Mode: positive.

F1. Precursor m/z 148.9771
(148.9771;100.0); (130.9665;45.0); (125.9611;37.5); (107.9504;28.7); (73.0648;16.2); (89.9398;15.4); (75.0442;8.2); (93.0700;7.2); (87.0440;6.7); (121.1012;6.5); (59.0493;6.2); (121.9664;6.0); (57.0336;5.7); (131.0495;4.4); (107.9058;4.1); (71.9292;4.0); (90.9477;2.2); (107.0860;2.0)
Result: Probably not a sample metabolite as such: iron adduct ion, FeC2H7NO3+. It comes off at 14.5 min.

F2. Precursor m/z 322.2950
(89.0597;100.0); (151.0965;61.5) <C6H15O4+>; (85.1012;37.9) <C6H13+>; (71.0856;35.2) <C5H11+>; (57.0702;31.2) <C4H9+>; (133.0859;25.2); (99.1168;6.5) <C7H15+>; (107.0701;5.8) <C4H11O3+>; (305.2672;4.3)
Result: [M+NH4]+ of C17H36O4; probably 2-[2-(2-undecoxyethoxy)ethoxy]ethanol, CCCCCCCCCCCOCCOCCOCCO or a near isomer. Likely class: Organooxygen compounds. It comes off at 10.9 min.
Chance of each structure for C17H36O4 [M+NH4]+: 2-[2-(2-undecoxyethoxy)ethoxy]ethanol, CCCCCCCCCCCOCCOCCOCCO: 0.72; something else: 0.28

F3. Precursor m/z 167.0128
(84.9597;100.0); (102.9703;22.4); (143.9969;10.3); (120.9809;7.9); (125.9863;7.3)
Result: Reads as inorganic or metal-containing ion. It comes off at 13.4 min.

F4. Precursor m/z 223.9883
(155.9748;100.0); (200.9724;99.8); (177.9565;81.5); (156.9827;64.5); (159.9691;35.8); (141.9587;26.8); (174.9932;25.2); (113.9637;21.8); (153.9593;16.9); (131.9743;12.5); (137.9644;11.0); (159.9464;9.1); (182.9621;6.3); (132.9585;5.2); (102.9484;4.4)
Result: Reads as inorganic or metal-containing ion. It comes off at 13.5 min.

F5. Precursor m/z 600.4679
(89.0597;100.0) <C4H9O2+>; (133.0859;62.9) <C6H13O3+>; (177.1121;12.2) <C8H17O4+>; (87.0441;5.1) <C4H7O2+>
Result: [M+NH4]+ of C30H62O10; probably Polidocanol, CCCCCCCCCCCCOCCOCCOCCOCCOCCOCCOCCOCCOCCO or a near isomer. Likely class: Organooxygen compounds. It comes off at 11.3 min.
Chance of each structure for C30H62O10 [M+NH4]+: Polidocanol, CCCCCCCCCCCCOCCOCCOCCOCCOCCOCCOCCOCCOCCO: 0.86; something else: 0.14

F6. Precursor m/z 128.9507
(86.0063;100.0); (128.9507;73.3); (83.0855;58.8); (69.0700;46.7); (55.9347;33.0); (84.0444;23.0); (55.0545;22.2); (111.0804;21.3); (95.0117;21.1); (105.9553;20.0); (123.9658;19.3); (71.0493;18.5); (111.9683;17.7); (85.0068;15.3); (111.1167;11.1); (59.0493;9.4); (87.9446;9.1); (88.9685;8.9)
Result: Tentative composition C2H3Cl2O2+. The call may need more than this one scan. Some main peaks are unassigned, so the spectrum may be mixed. It comes off at 13.5 min.

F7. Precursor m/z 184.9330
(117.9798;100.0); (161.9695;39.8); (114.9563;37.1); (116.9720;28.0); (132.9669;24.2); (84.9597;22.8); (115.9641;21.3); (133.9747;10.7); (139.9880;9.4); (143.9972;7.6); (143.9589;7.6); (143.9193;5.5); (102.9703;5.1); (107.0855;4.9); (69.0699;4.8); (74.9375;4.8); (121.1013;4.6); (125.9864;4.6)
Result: Reads as inorganic or metal-containing ion. It comes off at 13.4 min.

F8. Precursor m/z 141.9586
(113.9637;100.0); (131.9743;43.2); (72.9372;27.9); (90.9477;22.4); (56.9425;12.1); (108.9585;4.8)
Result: Reads as inorganic or metal-containing ion. It comes off at 13.9 min.

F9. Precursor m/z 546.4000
(89.0598;100.0); (133.0860;62.5); (71.0856;34.8) <C5H11+>; (291.2318;30.1) <C19H31O2+>; (121.0649;28.6) <C8H9O+>; (165.0911;26.4) <C10H13O2+>; (247.2057;26.4) <C17H27O+>; (85.1012;20.2) <C6H13+>; (57.0702;11.0) <C4H9+>; (177.1125;10.5); (87.0442;10.1) <C4H7O2+>; (209.1175;9.8) <C12H17O3+>; (147.0805;8.8) <C10H11O+>; (149.0960;4.6) <C10H13O+>; (163.1119;3.1)
Result: [M+NH4]+ of C29H52O8; a weak lead is CCCCCCCCCc1ccc(OCCOCCOCCOCCOCCOCCOCCO)cc1 or something close to it. It comes off at 11.7 min.
Chance of each structure for C29H52O8 [M+NH4]+: CCCCCCCCCc1ccc(OCCOCCOCCOCCOCCOCCOCCO)cc1: 0.11; CCCCCCC(C)(C)c1ccc(OCCOCCOCCOCCOCCOCCOCCO)cc1: 0.11; something else: 0.78

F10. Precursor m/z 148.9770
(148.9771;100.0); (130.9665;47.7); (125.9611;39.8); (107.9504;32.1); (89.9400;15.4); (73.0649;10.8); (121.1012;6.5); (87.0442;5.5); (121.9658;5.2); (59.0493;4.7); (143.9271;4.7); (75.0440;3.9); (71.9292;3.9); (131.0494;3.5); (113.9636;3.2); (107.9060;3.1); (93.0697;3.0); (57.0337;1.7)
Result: Probably not a sample metabolite as such: iron adduct ion, FeC2H7NO3+. It comes off at 13.9 min.

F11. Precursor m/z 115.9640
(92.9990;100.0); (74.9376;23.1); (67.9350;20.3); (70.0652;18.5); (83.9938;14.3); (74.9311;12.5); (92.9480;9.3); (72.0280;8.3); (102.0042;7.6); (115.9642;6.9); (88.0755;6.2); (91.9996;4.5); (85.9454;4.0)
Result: Unknown. It comes off at 13.3 min.

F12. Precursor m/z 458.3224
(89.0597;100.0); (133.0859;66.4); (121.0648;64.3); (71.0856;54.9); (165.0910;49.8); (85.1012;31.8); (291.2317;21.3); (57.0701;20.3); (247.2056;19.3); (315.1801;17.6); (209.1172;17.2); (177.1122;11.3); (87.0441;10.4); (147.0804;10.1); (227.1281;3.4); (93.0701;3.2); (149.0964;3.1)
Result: By mass alone: 133.0859 C6H13O3+, 121.0648 C8H9O+, 89.0597 C4H9O2+, 87.0441 C4H7O2+, 85.1012 C6H13+, 71.0856 C5H11+, 57.0701 C4H9+. It comes off at 12.8 min.

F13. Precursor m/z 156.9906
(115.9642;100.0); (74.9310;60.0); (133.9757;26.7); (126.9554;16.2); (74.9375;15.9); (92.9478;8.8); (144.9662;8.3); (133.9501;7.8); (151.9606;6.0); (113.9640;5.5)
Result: Reads as inorganic or metal-containing ion. It comes off at 13.3 min.

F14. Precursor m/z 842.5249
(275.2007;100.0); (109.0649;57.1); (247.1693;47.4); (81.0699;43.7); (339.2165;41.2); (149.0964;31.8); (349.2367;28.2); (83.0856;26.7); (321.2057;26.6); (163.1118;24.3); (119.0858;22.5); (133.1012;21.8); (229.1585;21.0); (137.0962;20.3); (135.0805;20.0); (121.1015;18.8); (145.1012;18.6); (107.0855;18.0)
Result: By mass alone: 163.1118 C11H15O+, 149.0964 C10H13O+, 145.1012 C11H13+, 137.0962 C9H13O+, 135.0805 C9H11O+, 133.1012 C10H13+, 121.1015 C9H13+, 119.0858 C9H11+, 109.0649 C7H9O+, 107.0855 C8H11+, 83.0856 C6H11+, 81.0699 C6H9+. It comes off at 10.8 min.

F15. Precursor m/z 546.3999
(89.0597;100.0); (133.0860;62.5); (71.0856;33.4) <C5H11+>; (291.2318;32.0) <C19H31O2+>; (247.2056;27.3) <C17H27O+>; (121.0648;26.9) <C8H9O+>; (165.0911;26.3) <C10H13O2+>; (85.1012;21.3) <C6H13+>; (177.1123;10.9); (57.0702;10.7) <C4H9+>; (87.0441;9.8) <C4H7O2+>; (147.0805;9.2) <C10H11O+>; (209.1174;9.1) <C12H17O3+>; (149.0963;4.7) <C10H13O+>; (163.1120;4.2) <C11H15O+>
Result: [M+NH4]+ of C29H52O8; a weak lead is CCCCCCCCCc1ccc(OCCOCCOCCOCCOCCOCCOCCO)cc1 or something close to it. Likely class: Benzene and substituted derivatives. It comes off at 12.5 min.
Chance of each structure for C29H52O8 [M+NH4]+: CCCCCCCCCc1ccc(OCCOCCOCCOCCOCCOCCOCCO)cc1: 0.17; CCCCCCC(C)(C)c1ccc(OCCOCCOCCOCCOCCOCCOCCO)cc1: 0.17; something else: 0.66

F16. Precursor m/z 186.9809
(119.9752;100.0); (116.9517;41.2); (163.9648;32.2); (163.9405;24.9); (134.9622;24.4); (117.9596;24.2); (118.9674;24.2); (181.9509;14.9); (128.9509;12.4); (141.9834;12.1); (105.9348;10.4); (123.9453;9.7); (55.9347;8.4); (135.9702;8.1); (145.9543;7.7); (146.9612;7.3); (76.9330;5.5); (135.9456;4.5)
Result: Reads as inorganic or metal-containing ion. It comes off at 13.3 min.

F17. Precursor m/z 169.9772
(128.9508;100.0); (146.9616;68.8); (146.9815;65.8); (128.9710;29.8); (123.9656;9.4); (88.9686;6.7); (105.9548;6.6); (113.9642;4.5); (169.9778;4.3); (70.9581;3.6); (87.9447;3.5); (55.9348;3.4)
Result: Reads as inorganic or metal-containing ion. It comes off at 13.5 min.

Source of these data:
Organism or sample type: Arabidopsis thaliana
Instrument: Q Exactive
Genotype: wild type (Columbia)
Dataset: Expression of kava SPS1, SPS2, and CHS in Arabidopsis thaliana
